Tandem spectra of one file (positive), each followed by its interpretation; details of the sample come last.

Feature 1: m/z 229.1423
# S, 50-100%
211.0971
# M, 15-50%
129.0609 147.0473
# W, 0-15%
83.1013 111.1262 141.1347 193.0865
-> Best ion formula, uncertain: C12H21O4+. A better scan would help confirm this. Much of the strong signal is not assigned to this ion. Retention time: 0.1 min.

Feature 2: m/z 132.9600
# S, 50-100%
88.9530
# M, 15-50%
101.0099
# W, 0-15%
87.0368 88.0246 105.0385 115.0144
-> Reads as inorganic or metal-containing ion. A better scan would help confirm this. (p = 0.78). Retention time: 0.1 min.

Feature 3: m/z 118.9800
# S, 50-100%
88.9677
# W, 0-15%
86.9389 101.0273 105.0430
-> Reads as inorganic or metal-containing ion. A better scan would help confirm this. (p = 0.78). Retention time: 0.2 min.

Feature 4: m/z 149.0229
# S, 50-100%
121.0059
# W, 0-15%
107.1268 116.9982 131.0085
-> Best ion formula, uncertain: C8H5O3+. A better scan would help confirm this. Much of the strong signal is not assigned to this ion. Retention time: 0.9 min.

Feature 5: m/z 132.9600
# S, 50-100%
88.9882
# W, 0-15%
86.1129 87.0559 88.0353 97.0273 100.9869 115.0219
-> Reads as inorganic or metal-containing ion. A better scan would help confirm this. (p = 0.78). Retention time: 0.9 min.

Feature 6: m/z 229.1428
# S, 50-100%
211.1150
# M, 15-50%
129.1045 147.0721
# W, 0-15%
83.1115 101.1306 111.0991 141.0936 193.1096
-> Best ion formula, uncertain: C12H21O4+. A better scan would help confirm this. Much of the strong signal is not assigned to this ion. Retention time: 1.4 min.

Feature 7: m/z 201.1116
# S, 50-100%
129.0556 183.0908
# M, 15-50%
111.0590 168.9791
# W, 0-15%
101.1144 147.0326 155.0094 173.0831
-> Best ion formula, uncertain: C10H17O4+. A better scan would help confirm this. Much of the strong signal is not assigned to this ion. Retention time: 1.4 min.

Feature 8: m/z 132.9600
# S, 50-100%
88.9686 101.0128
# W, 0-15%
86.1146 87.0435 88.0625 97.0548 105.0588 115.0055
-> Reads as inorganic or metal-containing ion. A better scan would help confirm this. (p = 0.78). Retention time: 1.4 min.

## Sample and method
Organism or sample type: Homo sapiens
Acquired on: LTQ Orbitrap Velos (Thermo Scientific)
Study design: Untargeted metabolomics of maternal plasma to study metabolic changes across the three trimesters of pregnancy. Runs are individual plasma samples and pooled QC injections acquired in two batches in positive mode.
Material: maternal plasma
Study: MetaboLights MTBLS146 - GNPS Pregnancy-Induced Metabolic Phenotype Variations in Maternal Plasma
